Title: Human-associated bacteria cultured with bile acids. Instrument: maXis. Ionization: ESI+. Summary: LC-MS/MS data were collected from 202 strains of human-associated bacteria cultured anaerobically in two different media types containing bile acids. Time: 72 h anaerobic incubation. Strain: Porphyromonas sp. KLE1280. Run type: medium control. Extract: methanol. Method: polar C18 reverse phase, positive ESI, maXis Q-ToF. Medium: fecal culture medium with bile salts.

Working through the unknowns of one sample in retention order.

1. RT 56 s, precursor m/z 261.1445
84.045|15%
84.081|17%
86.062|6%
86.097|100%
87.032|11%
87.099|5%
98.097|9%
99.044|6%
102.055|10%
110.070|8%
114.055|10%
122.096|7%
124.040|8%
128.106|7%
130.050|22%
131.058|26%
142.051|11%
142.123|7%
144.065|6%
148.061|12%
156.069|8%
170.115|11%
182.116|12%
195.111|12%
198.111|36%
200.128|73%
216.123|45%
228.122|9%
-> Ion C11H21N2O5+, likely [M+H]+ of C11H20N2O5; structure open. Likely class: Carboxylic acids and derivatives.
Assigned peaks: 216.123 C10H18NO4+ loss of CH3NO | 200.128 C10H18NO3+ loss of CH3NO2 | 198.111 C10H16NO3+ loss of CH5NO2 | 148.061 C5H10NO4+ | 144.065 C6H10NO3+ | 142.123 C8H16NO+ | 142.051 C6H8NO3+ | 130.050 C5H8NO3+ | 128.106 C7H14NO+ | 124.040 C6H6NO2+ | 122.096 C8H12N+ | 114.055 C5H8NO2+ | 102.055 C4H8NO2+ | 99.044 C5H7O2+ | 98.097 C6H12N+ | 86.097 C5H12N+ | 84.081 C5H10N+ | 84.045 C4H6NO+

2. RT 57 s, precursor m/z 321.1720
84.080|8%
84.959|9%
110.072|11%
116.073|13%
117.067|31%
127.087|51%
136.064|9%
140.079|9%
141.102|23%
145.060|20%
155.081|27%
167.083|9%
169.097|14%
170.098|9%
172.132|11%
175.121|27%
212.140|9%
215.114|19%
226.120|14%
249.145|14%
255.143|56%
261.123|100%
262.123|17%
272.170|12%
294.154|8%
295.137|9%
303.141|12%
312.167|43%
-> Small ions: 141.102 C7H13N2O+, 127.087 C6H11N2O+. No formula scored well. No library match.

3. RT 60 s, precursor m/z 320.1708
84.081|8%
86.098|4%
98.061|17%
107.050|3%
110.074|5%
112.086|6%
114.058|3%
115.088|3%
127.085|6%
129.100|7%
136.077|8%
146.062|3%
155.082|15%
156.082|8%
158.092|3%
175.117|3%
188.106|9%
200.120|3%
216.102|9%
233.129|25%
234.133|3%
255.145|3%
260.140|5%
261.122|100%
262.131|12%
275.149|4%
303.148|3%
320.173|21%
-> [M+H]+ of C15H21N5O3; a weak lead is N=C(N)NCCCC1NC(=O)C(Cc2ccc(O)cc2)NC1=O or something close to it.
Ranked candidates for C15H21N5O3 [M+H]+: 0.63 N=C(N)NCCCC1NC(=O)C(Cc2ccc(O)cc2)NC1=O | 0.37 something else
Assigned peaks: 320.173 C15H22N5O3+ (precursor) | 275.149 C14H19N4O2+ loss of CH3NO | 262.131 C12H16N5O2+ loss of C3H6O | 260.140 C14H18N3O2+ loss of CH4N2O | 233.129 C13H17N2O2+ loss of C2H5N3O | 216.102 C13H14NO2+ | 188.106 C12H14NO+ | 155.082 C7H11N2O2+ | 112.086 C5H10N3+ | 98.061 C5H8NO+ | 84.081 C5H10N+

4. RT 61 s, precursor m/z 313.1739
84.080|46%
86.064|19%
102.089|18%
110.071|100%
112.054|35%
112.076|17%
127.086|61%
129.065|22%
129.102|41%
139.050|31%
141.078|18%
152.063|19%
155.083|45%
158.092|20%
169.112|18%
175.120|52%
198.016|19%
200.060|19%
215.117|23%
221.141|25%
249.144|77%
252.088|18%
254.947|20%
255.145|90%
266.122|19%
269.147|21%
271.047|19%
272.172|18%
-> Small ions: 139.050 C6H7N2O2+, 129.102 C6H13N2O+, 129.065 C5H9N2O2+, 112.076 C6H10NO+, 110.071 C5H8N3+, 84.080 C5H10N+. Commonly read as 110.071 (histidine immonium), 84.080 (lysine or pipecolate immonium), though other structures fit. No formula scored well. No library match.

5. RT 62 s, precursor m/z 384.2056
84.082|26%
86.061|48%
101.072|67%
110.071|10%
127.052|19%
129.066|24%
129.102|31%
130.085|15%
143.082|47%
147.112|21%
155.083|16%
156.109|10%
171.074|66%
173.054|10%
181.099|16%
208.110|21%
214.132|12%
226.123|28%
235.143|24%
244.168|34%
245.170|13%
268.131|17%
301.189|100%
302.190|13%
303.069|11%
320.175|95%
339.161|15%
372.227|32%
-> Small ions: 147.112 C6H15N2O2+, 129.066 C5H9N2O2+, 110.071 C5H8N3+, 86.061 C4H8NO+. No formula scored well. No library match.

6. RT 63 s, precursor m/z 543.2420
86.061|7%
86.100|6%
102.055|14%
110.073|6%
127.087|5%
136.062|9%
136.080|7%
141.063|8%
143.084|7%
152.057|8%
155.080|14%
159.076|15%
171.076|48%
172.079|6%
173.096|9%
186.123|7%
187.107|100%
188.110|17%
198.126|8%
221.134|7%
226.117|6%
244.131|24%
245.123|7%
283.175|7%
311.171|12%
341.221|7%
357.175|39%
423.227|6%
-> Ion C22H35N6O10+, likely [M+H]+ of C22H34N6O10; structure open. A better scan would help confirm this.
Assigned peaks: 187.107 C8H15N2O3+ | 186.123 C8H16N3O2+ | 173.096 C12H13O+ | 171.076 C7H11N2O3+ | 159.076 C6H11N2O3+ | 155.080 C5H9N5O+• | 152.057 C5H6N5O+ | 136.062 C5H6N5+ | 127.087 C6H11N2O+ | 102.055 C4H8NO2+ | 86.061 C4H8NO+

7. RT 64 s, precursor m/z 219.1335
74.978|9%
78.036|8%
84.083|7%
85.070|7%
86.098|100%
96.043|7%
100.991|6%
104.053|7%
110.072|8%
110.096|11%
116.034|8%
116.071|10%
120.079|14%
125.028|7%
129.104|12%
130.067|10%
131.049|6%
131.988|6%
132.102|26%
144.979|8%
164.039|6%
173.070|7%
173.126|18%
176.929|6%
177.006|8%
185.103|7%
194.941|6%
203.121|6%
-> Ion C9H19N2O4+, likely [M+H]+ of C9H18N2O4; structure open.

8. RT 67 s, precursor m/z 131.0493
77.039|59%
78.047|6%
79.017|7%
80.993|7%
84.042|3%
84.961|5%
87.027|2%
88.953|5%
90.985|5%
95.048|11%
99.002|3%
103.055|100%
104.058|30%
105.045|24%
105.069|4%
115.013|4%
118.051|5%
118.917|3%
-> The ion is C9H7O+. A better scan would help confirm this.
Assigned peaks: 103.055 C8H7+ loss of CO | 79.017 C5H3O+ loss of C4H4 | 77.039 C6H5+ loss of C3H2O

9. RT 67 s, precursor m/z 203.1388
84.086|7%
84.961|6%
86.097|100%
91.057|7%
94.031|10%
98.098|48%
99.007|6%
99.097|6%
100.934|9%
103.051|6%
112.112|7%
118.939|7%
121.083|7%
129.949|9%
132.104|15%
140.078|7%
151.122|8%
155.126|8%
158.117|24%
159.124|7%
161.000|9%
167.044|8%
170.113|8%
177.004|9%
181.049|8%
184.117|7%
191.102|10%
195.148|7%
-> Best ion formula, uncertain: C9H19N2O3+. Likely class: Carboxylic acids and derivatives.
Assigned peaks: 158.117 C8H16NO2+ loss of CH3NO | 112.112 C7H14N+ loss of C2H5NO3 | 103.051 C3H7N2O2+ | 99.007 C4H3O3+ | 86.097 C5H12N+

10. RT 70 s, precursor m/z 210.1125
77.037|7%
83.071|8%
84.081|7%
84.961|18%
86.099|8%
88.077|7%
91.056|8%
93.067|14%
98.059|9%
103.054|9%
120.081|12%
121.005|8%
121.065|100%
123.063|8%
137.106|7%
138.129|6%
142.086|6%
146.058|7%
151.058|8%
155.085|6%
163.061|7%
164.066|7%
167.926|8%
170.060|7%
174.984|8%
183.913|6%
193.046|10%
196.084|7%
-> Ion C11H16NO3+, likely [M+H]+ of C11H15NO3; structure open.
Ranked candidates for C11H15NO3 [M+H]+: 0.06 ethyl N-[2-(4-hydroxyphenyl)ethyl]carbamate, CCOC(=O)NCCc1ccc(O)cc1 | 0.04 2-hydroxy-N-[2-(4-hydroxyphenyl)ethyl]propanamide, CC(O)C(=O)NCCc1ccc(O)cc1 | 0.90 something else
Assigned peaks: 142.086 C7H12NO2+ loss of C4H4O | 121.065 C8H9O+ loss of C3H7NO2 | 120.081 C8H10N+ loss of C3H6O3 | 103.054 C8H7+ | 98.059 C5H8NO+ | 84.081 C5H10N+

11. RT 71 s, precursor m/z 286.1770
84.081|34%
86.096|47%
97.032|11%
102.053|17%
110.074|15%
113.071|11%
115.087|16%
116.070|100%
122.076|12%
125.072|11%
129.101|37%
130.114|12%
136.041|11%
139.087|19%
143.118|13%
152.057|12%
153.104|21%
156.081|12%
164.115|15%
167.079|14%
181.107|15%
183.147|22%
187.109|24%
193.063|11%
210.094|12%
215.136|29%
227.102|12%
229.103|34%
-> The ion is C13H24N3O4+. A better scan would help confirm this.

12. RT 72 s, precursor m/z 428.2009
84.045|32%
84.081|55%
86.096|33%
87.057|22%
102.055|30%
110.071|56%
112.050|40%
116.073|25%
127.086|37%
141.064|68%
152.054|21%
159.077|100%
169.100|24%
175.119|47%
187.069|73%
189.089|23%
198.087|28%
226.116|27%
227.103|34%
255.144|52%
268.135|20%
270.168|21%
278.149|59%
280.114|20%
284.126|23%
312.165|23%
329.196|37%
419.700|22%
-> Small ions: 159.077 C6H11N2O3+, 112.050 C4H6N3O+, 110.071 C5H8N3+, 102.055 C4H8NO2+, 86.096 C5H12N+, 84.081 C5H10N+, 84.045 C4H6NO+. Commonly read as 110.071 (histidine immonium), 86.096 (leucine or isoleucine immonium), 84.081 (lysine or pipecolate immonium), though other structures fit. No formula scored well. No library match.

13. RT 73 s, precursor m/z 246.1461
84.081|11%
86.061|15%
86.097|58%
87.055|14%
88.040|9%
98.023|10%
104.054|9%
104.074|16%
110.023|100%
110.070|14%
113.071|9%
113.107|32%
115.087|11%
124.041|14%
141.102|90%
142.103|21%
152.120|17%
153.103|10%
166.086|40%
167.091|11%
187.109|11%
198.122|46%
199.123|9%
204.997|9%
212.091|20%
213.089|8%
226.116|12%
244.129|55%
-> [M+H]+ of C10H19N3O4; a weak lead is Asn-Leu, CC(C)CC(NC(=O)C(N)CC(N)=O)C(=O)O or something close to it. Likely class: Carboxylic acids and derivatives.
Ranked candidates for C10H19N3O4 [M+H]+: 0.41 Asn-Leu, CC(C)CC(NC(=O)C(N)CC(N)=O)C(=O)O | 0.03 Asparaginyl-Isoleucine, CCC(C)C(NC(=O)C(N)CC(N)=O)C(=O)O | 0.56 something else
Assigned peaks: 187.109 C8H15N2O3+ loss of C2H5NO | 166.086 C9H12NO2+ loss of CH8N2O2 | 153.103 C8H13N2O+ loss of C2H7NO3 | 141.102 C7H13N2O+ | 115.087 C5H11N2O+ | 113.107 C6H13N2+ | 113.071 C5H9N2O+ | 110.070 C5H8N3+ | 110.023 C5H4NO2+ | 98.023 C4H4NO2+ | 88.040 C3H6NO2+ | 87.055 C3H7N2O+ | 86.097 C5H12N+ | 86.061 C4H8NO+ | 84.081 C5H10N+

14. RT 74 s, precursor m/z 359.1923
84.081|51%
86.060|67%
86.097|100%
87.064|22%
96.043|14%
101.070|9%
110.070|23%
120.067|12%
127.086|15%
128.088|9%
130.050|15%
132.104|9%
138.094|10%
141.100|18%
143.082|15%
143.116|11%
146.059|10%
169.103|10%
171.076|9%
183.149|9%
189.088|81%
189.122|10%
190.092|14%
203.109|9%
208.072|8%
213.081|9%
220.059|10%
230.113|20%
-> Ion C15H27N4O6+, likely [M+H]+ of C15H26N4O6; structure open. Likely class: Carboxylic acids and derivatives. A better scan would help confirm this.
Ranked candidates for C15H26N4O6 [M+H]+: 0.08 CC(C)CC(NC(=O)CN)C(=O)N1CC(O)CC1C(=O)NCC(=O)O (in silico) | 0.03 CCC(C)C(NC(=O)CN)C(=O)N1CC(O)CC1C(=O)NCC(=O)O (in silico) | 0.89 something else
Assigned peaks: 230.113 C9H16N3O4+ | 189.088 C7H13N2O4+ | 183.149 C10H19N2O+ | 171.076 C7H11N2O3+ | 146.059 C9H8NO+ | 143.082 C6H11N2O2+ | 130.050 C5H8NO3+ | 127.086 C6H11N2O+ | 120.067 C7H8N2+• | 110.070 C5H8N3+ | 101.070 C4H9N2O+ | 96.043 C5H6NO+ | 86.097 C5H12N+ | 86.060 C4H8NO+ | 84.081 C5H10N+

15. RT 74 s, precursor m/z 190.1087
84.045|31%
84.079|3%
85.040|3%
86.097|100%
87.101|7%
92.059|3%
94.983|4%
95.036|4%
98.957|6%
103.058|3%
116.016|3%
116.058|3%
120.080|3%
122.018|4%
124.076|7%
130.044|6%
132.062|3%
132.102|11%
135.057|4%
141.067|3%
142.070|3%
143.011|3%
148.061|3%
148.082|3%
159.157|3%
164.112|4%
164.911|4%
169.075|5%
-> The ion is C8H16NO4+. Likely class: Carboxylic acids and derivatives. A better scan would help confirm this.
Assigned peaks: 132.102 C6H14NO2+ loss of C2H2O2 | 124.076 C7H10NO+ loss of CH6O3 | 86.097 C5H12N+ | 84.045 C4H6NO+

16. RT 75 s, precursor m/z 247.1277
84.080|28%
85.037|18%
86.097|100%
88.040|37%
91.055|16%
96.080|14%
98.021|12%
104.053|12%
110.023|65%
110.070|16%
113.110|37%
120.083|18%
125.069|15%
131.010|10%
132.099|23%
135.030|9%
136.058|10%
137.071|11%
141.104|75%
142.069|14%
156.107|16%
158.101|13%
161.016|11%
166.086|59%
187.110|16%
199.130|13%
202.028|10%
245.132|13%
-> The ion is C10H19N2O5+. A better scan would help confirm this.

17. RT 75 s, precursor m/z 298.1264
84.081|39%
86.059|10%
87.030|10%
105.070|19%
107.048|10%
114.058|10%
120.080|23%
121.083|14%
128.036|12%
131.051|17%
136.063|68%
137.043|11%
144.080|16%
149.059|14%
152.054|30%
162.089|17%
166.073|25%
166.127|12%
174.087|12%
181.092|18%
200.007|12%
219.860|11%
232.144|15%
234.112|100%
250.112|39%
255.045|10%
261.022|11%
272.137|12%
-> Best ion formula, uncertain: C18H20NOS+. Some main peaks are unassigned, so the spectrum may be mixed.

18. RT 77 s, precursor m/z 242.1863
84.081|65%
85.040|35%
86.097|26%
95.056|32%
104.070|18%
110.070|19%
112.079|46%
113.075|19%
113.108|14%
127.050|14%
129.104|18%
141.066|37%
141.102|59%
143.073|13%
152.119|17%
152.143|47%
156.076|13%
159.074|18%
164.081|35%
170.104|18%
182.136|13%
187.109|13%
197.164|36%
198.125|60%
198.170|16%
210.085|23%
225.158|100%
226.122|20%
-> Best ion formula, uncertain: C12H24N3O2+.
Assigned peaks: 198.125 C9H16N3O2+ loss of C3H8 | 197.164 C11H21N2O+ loss of CH3NO | 156.076 C6H10N3O2+ loss of C6H14 | 152.143 C10H18N+ loss of C2H6N2O2 | 141.102 C7H13N2O+ | 141.066 C6H9N2O2+ | 127.050 C5H7N2O2+ | 104.070 C4H10NO2+ | 86.097 C5H12N+ | 85.040 C3H5N2O+ | 84.081 C5H10N+

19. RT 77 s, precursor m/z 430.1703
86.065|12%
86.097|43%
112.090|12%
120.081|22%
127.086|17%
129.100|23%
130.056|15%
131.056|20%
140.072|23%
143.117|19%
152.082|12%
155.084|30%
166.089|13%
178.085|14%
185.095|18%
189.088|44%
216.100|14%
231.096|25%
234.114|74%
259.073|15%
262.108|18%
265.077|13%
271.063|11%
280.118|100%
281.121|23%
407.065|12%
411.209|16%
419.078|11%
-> The ion is C19H28NO10+. A better scan would help confirm this.
